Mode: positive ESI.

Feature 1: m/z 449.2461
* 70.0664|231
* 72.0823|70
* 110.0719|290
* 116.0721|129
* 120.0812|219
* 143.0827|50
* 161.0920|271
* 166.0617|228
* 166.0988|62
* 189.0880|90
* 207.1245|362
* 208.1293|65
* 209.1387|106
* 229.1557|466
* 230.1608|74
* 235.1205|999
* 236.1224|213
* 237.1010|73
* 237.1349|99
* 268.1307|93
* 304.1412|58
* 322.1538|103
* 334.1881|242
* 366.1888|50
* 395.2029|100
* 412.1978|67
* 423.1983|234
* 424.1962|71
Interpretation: Likely magnesium adduct ion: MgC17H37N4O8+. Confidence 0.81. Retention 219 s.

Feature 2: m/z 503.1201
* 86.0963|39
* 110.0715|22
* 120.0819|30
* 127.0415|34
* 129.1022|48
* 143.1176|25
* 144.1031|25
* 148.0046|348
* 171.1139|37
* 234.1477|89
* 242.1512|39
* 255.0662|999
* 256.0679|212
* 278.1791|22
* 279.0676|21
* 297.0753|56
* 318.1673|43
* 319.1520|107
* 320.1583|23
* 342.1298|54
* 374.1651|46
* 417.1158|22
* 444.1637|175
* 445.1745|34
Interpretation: Likely formula C24H22O12 ([M+H]+, ion C24H23O12+). A better scan would help confirm this. Confidence 0.79. Retention 222 s.
Peaks:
- 255.0662: C15H11O4+
Structure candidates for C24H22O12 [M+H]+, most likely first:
- O=C(O)CC(=O)OCC1OC(Oc2cc(O)c3c(=O)c(-c4ccccc4)coc3c2)C(O)C(O)C1O (0.19)
- O=C(O)CC(=O)OC1C(Oc2ccc3c(=O)c(-c4ccc(O)cc4)coc3c2)OC(CO)C(O)C1O (0.07)
- Malonyldaidzin, O=C(O)CC(=O)OCC1OC(Oc2ccc3c(=O)c(-c4ccc(O)cc4)coc3c2)C(O)C(O)C1O (0.05)
- O=C(O)CC(=O)Oc1ccc(-c2coc3cc(OC4OC(CO)C(O)C(O)C4O)ccc3c2=O)cc1 (0.03)
- O=C(CC(=O)OC1OC(CO)C(O)C(O)C1O)Oc1ccc2c(=O)c(-c3ccc(O)cc3)coc2c1 (0.03)
- not listed (0.63)

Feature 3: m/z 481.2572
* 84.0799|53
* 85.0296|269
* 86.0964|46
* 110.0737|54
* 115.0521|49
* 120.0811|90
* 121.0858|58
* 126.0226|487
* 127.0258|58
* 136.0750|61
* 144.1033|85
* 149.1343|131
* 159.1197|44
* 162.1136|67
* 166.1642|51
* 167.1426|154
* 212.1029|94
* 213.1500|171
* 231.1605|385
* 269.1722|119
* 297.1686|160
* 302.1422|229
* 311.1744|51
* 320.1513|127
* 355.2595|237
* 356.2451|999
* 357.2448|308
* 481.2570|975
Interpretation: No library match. Formula: undetermined. Low-mass fragments fit 149.1343 C11H17+, 144.1033 C7H14NO2+, 121.0858 C5H13O3+, 120.0811 C8H10N+, 85.0296 C4H5O2+. Retention 223 s.

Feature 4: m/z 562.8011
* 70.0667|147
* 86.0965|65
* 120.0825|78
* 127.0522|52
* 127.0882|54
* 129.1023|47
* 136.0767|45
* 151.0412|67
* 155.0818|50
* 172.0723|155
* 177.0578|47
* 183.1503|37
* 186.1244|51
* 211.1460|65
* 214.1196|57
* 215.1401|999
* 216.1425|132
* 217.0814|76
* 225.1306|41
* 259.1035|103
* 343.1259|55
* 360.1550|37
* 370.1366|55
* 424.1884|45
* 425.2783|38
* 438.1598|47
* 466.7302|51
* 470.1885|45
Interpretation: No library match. Formula: undetermined. Low-mass fragments fit 172.0723 C6H10N3O3+, 127.0882 C6H11N2O+, 120.0825 C8H10N+, 86.0965 C5H12N+. Retention 227 s.

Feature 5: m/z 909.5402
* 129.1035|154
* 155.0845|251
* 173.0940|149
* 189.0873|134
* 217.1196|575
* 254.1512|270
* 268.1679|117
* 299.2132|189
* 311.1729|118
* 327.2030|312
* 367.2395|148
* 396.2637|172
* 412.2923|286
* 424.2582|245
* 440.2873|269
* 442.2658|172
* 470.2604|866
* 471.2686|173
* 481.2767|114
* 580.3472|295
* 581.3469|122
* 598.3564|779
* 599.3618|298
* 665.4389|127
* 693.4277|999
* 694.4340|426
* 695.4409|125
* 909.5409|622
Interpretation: Best ion formula, uncertain: C42H73N10O12+. Confidence 0.65. Retention 233 s.
Peaks:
- 909.5409: precursor
- 299.2132: C19H27N2O+
- 268.1679: C13H22N3O3+
- 254.1512: C12H20N3O3+
- 189.0873: C7H13N2O4+
- 173.0940: C7H13N2O3+
- 129.1035: C6H13N2O+

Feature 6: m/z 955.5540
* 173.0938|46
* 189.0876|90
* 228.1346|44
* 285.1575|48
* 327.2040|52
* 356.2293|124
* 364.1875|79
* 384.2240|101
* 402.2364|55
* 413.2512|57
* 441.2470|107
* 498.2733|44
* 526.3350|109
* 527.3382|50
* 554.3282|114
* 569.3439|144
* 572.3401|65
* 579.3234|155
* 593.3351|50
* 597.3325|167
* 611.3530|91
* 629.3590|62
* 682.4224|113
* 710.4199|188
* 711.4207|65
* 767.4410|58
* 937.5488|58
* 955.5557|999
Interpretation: Likely formula C23H38N4O6 ([2M+Na]+, ion C46H76N8NaO12+). This ion alone may not settle the call. Confidence 0.81. Retention 236 s.

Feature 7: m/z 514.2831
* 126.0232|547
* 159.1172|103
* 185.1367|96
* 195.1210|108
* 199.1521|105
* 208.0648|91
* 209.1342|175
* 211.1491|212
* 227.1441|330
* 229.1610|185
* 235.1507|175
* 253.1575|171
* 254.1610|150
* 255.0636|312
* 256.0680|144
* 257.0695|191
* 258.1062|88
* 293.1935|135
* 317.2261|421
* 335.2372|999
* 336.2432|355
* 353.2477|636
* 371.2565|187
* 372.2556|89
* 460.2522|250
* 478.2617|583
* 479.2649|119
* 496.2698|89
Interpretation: [M+H]+ of C26H43NO7S; best candidate, uncertain: 7-oxo-taurodeoxycholate, CC(CCC(=O)NCCS(=O)(=O)O)C1CCC2C3C(=O)CC4CC(O)CCC4(C)C3CC(O)C12C. Class: Steroids and steroid derivatives. Confidence 0.67. Retention 240 s.
Peaks:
- 372.2556: C23H34NO3+
- 353.2477: C24H33O2+
- 335.2372: C24H31O+
- 293.1935: C18H29OS+
- 257.0695: C8H17O7S+
- 254.1610: C10H24NO6+
- 235.1507: C18H19+
- 229.1610: C16H21O+
- 227.1441: C16H19O+
- 211.1491: C16H19+
- 209.1342: C16H17+
- 208.0648: C7H14NO4S+
- 199.1521: C12H23S+
- 195.1210: C12H19S+
- 185.1367: C11H21S+
- 159.1172: C12H15+
- 126.0232: C2H8NO3S+
Structure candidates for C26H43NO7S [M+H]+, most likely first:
- 7-oxo-taurodeoxycholate, CC(CCC(=O)NCCS(=O)(=O)O)C1CCC2C3C(=O)CC4CC(O)CCC4(C)C3CC(O)C12C (0.67)
- not listed (0.33)

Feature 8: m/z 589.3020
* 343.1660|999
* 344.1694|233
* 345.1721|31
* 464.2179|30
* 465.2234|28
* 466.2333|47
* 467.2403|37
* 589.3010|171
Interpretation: [M+H]+ of C33H40N4O6; best candidate, uncertain: C=CC1=C(C)C(CC2=NC(=Cc3[nH]c(CC4NC(=O)C(C)=C4CC)c(C)c3CCC(=O)O)C(CCC(=O)O)=C2C)NC1=O. Class: Tetrapyrroles and derivatives. Confidence 0.55. Retention 251 s.
Peaks:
- 589.3010: precursor
- 343.1660: C19H23N2O4+
Structure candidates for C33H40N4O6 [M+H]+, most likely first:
- C=CC1=C(C)C(CC2=NC(=Cc3[nH]c(CC4NC(=O)C(C)=C4CC)c(C)c3CCC(=O)O)C(CCC(=O)O)=C2C)NC1=O (0.55)
- not listed (0.45)

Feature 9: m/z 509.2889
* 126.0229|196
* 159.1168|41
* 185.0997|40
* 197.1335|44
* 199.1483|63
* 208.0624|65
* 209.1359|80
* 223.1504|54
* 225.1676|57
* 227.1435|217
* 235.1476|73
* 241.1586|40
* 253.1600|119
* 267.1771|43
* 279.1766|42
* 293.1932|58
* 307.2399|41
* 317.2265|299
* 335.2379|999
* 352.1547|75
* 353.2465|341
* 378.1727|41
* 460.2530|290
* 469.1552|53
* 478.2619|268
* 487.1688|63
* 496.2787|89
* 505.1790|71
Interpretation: Likely formula C23H44N2O8S ([M+H]+, ion C23H45N2O8S+). A better scan would help confirm this. Confidence 0.84. Retention 255 s.
Peaks:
- 353.2465: C19H33N2O4+
- 335.2379: C16H35N2O3S+
- 317.2265: C16H33N2O2S+
- 307.2399: C18H31N2O2+
- 267.1771: C19H23O+
- 241.1586: C17H21O+
- 235.1476: C10H23N2O2S+
- 227.1435: C16H19O+
- 225.1676: C14H25S+
- 223.1504: C17H19+
- 209.1359: C13H21S+
- 208.0624: C10H10NO4+
- 199.1483: C15H19+
- 197.1335: C15H17+
- 185.0997: C10H17OS+
- 159.1168: C12H15+
- 126.0229: C2H8NO3S+
Structure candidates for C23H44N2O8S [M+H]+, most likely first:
- C[N+](C)(C)CC(CC(=O)[O-])OC(=O)CCCCCCCCCCCCC(=O)NCCS(=O)(=O)O (in silico) (0.17)
- not listed (0.83)

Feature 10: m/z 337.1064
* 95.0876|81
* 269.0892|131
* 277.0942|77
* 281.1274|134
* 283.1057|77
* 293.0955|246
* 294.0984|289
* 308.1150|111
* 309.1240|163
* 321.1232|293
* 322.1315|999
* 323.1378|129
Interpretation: Likely metal adduct ion. Confidence 0.54. Retention 262 s.

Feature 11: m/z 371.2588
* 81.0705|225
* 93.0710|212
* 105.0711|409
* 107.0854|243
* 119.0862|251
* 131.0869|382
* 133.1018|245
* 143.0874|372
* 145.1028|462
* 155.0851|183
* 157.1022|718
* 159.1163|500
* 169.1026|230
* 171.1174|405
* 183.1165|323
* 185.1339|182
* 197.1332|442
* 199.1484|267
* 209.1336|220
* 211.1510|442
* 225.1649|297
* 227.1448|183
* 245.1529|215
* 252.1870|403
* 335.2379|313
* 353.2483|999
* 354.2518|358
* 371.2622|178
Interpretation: Likely formula C24H38O5 ([M+H-2H2O]+, ion C24H35O3+). Class: Steroids and steroid derivatives. Confidence 0.77. Retention 263 s.
Peaks:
- 371.2622: precursor
- 353.2483: C24H33O2+ (H2O lost)
- 335.2379: C24H31O+ (2 H2O lost)
- 227.1448: C16H19O+
- 225.1649: C17H21+
- 209.1336: C16H17+
- 199.1484: C15H19+
- 197.1332: C15H17+
- 185.1339: C14H17+
- 171.1174: C13H15+
- 169.1026: C13H13+
- 157.1022: C12H13+
- 145.1028: C11H13+
- 133.1018: C10H13+
- 131.0869: C10H11+
- 119.0862: C9H11+
- 107.0854: C8H11+
- 105.0711: C8H9+
- 93.0710: C7H9+
- 81.0705: C6H9+
Structure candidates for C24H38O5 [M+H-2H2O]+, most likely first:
- CC(CCC(=O)O)C1CCC2C3C(=CC(O)C12C)C1(C)CCC(O)CC1CC3O (0.12)
- CC(CCC(=O)O)C1CCC2C3C(=O)C(O)C4CC(O)CCC4(C)C3CCC12C (0.10)
- CC(CCC(=O)O)C1CCC2C3C(O)C=C4CC(O)CCC4(C)C3C(O)CC12C (0.03)
- not listed (0.75)

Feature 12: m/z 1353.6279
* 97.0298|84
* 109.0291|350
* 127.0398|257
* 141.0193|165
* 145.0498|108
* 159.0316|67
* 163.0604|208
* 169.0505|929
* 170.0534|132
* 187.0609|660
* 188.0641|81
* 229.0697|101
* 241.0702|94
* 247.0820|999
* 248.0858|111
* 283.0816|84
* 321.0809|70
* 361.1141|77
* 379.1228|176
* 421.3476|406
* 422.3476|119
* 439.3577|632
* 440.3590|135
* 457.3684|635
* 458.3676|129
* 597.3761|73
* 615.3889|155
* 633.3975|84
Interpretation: Likely formula C63H100O31 ([M+H]+, ion C63H101O31+). Class: Organooxygen compounds. Confidence 0.89. Retention 265 s.
Peaks:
- 457.3684: C30H49O3+
- 439.3577: C30H47O2+
- 421.3476: C30H45O+
- 361.1141: C15H21O10+
- 283.0816: C13H15O7+
- 247.0820: C10H15O7+
- 187.0609: C8H11O5+
- 169.0505: C8H9O4+
- 163.0604: C6H11O5+
- 145.0498: C6H9O4+
- 141.0193: C6H5O4+
- 127.0398: C6H7O3+
- 109.0291: C6H5O2+
- 97.0298: C5H5O2+
Structure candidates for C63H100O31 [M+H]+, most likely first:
- CC(=O)OCC1OC(OC2C(O)COC(OC3C(O)C(C)(C)CC4C5=CCC6C7(C)CCC(OC8OC(C(=O)O)C(O)C(O)C8OC8OC(CO)C(O)C(O)C8OC8OC(CO)C(O)C(O)C8O)C(C)(CO)C7CCC6(C)C5(C)CCC43C)C2O)C(O)C(O)C1OC(C)=O (in silico) (0.07)
- CC(=O)OCC1OC(OC2C(O)COC(OC3C(O)C(C)(C)CC4C5=CCC6C7(C)CCC(OC8OC(C(=O)O)C(O)C(O)C8OC8OC(CO)C(O)C(O)C8OC8OC(CO)C(O)C(O)C8O)C(C)(CO)C7CCC6(C)C5(C)CCC43C)C2O)C(O)C(OC(C)=O)C1O (in silico) (0.05)
- not listed (0.88)

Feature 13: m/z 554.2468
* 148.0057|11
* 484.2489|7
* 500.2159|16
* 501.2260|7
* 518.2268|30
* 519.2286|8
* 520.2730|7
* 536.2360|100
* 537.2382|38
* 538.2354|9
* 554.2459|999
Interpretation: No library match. Formula: undetermined. Mass differences fit 2 H2O to 518.2268, 3 H2O to 500.2159. Retention 274 s.

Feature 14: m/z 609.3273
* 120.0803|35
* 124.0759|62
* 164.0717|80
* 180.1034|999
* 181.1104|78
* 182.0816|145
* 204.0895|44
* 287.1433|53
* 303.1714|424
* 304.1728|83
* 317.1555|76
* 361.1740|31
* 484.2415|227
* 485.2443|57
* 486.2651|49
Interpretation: Likely formula C33H44N4O7 ([M+H]+, ion C33H45N4O7+). Class: Tetrapyrroles and derivatives. Confidence 0.86. Retention 279 s.
Peaks:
- 484.2415: C30H32N2O4+•
- 317.1555: C22H21O2+
- 303.1714: C17H23N2O3+
- 182.0816: C9H12NO3+
- 181.1104: C8H13N4O+
- 180.1034: C10H14NO2+
- 164.0717: C9H10NO2+
- 124.0759: C7H10NO+
Structure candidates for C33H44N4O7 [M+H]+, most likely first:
- CCC1=C(C)C(Cc2[nH]c(Cc3[nH]c(CC4NC(=O)C(C)=C4CCO)c(C)c3CCC(=O)O)c(CCC(=O)O)c2C)NC1=O (0.30)
- CC=C1C(=O)NC(Cc2[nH]c(Cc3[nH]c(=CC4NC(=O)C(C)C4CC)c(=CO)c3CCC(=O)O)c(CCC(=O)O)c2C)C1C (0.04)
- CCC1C(=O)NC(Cc2[nH]c(Cc3[nH]c(C=C4NC(=O)C(C)C4CC)c(C)c3CCC(=O)O)c(CCC(=O)O)c2C)C1=CO (0.04)
- not listed (0.62)

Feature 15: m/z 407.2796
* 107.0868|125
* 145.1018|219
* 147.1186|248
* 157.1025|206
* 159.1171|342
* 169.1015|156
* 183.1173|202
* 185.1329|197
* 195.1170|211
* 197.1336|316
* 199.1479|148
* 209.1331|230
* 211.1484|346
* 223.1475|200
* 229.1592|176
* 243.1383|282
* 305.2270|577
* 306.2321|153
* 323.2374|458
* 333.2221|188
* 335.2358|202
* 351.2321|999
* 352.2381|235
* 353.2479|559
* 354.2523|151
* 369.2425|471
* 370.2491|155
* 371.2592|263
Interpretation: The ion is C24H39O5+. Class: Steroids and steroid derivatives. Confidence 1.00. Retention 286 s.
Peaks:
- 371.2592: C24H35O3+ (2 H2O lost)
- 353.2479: C24H33O2+ (3 H2O lost)
- 323.2374: C23H31O+ (CH8O4 lost)
- 305.2270: C23H29+
- 229.1592: C16H21O+
- 211.1484: C16H19+
- 209.1331: C16H17+
- 197.1336: C15H17+
- 195.1170: C15H15+
- 185.1329: C14H17+
- 183.1173: C14H15+
- 169.1015: C13H13+
- 159.1171: C12H15+
- 157.1025: C12H13+
- 147.1186: C11H15+
- 145.1018: C11H13+
- 107.0868: C8H11+

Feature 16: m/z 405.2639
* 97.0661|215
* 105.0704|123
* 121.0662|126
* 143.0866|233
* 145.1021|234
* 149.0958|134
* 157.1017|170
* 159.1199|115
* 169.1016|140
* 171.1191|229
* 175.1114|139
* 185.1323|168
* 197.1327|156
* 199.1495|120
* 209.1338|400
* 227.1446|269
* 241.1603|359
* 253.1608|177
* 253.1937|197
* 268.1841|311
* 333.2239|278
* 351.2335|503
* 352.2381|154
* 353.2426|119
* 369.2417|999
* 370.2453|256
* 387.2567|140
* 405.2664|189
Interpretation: The ion is C24H37O5+. Class: Steroids and steroid derivatives. Confidence 1.00. Retention 290 s.
Peaks:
- 405.2664: precursor
- 387.2567: C24H35O4+ (H2O lost)
- 351.2335: C24H31O2+ (3 H2O lost)
- 333.2239: C24H29O+ (H8O4 lost)
- 268.1841: C19H24O+•
- 241.1603: C17H21O+
- 227.1446: C16H19O+
- 209.1338: C16H17+
- 199.1495: C15H19+
- 197.1327: C15H17+
- 169.1016: C13H13+
- 157.1017: C12H13+
- 145.1021: C11H13+
- 143.0866: C11H11+
- 121.0662: C8H9O+
- 105.0704: C8H9+
- 97.0661: C6H9O+

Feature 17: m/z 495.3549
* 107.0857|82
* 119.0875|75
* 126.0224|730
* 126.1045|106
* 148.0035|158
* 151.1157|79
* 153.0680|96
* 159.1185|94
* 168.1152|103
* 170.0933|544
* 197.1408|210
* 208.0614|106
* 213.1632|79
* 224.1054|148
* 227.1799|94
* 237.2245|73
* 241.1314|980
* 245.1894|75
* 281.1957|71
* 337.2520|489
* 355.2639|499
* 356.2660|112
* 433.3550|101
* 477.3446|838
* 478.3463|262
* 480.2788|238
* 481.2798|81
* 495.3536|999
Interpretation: Likely formula C26H46N4O5 ([M+H]+, ion C26H47N4O5+). Confidence 0.74. Retention 292 s.
Peaks:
- 495.3536: precursor
- 477.3446: C26H45N4O4+ (H2O lost)
- 433.3550: C25H45N4O2+ (CH2O3 lost)
- 355.2639: C24H35O2+
- 337.2520: C19H33N2O3+
- 241.1314: C10H17N4O3+
- 227.1799: C17H23+
- 208.0614: C10H10NO4+
- 197.1408: C9H17N4O+
- 170.0933: C7H12N3O2+
- 159.1185: C12H15+
- 107.0857: C8H11+
Structure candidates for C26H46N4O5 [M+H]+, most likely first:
- Cn1cncc1CC(NC(=O)CCNC(=O)CCCCCCCCCCCCCCCO)C(=O)O (in silico) (0.10)
- CCCCCCCCCCCCCC(O)CC(=O)NCCC(=O)NC(Cc1cncn1C)C(=O)O (in silico) (0.08)
- not listed (0.82)

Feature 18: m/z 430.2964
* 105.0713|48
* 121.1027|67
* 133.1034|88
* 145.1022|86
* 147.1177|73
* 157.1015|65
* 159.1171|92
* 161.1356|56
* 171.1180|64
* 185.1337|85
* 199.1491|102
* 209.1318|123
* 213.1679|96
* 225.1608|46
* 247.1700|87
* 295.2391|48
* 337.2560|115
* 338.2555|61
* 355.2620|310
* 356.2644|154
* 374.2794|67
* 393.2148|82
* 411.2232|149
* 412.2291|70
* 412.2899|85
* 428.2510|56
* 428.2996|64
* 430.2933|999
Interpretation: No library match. Formula: undetermined. Low-mass fragments fit 171.1180 C13H15+, 159.1171 C12H15+, 157.1015 C12H13+, 147.1177 C11H15+, 145.1022 C11H13+, 121.1027 C9H13+, 105.0713 C8H9+. Retention 294 s.

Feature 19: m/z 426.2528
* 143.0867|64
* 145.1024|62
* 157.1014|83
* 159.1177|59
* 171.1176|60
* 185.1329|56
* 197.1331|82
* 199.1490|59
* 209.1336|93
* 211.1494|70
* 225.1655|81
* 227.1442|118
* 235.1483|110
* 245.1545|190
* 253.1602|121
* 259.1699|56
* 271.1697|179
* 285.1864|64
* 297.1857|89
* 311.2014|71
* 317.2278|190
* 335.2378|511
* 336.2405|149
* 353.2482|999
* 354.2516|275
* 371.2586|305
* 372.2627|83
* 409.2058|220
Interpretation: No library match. Formula: undetermined. Low-mass fragments fit 171.1176 C13H15+, 159.1177 C12H15+, 157.1014 C12H13+, 145.1024 C11H13+, 143.0867 C11H11+. Retention 299 s.

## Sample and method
Source: Acinonyx jubatus
Acquired on: maXis
Preparation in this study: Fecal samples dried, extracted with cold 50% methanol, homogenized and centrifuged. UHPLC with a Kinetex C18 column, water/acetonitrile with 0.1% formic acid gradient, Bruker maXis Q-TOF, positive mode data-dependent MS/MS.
This injection: treatment: diet transition phase 3; method: C18 UHPLC, maXis Q-TOF, positive mode; extract: 50% methanol; material: feces
Dataset: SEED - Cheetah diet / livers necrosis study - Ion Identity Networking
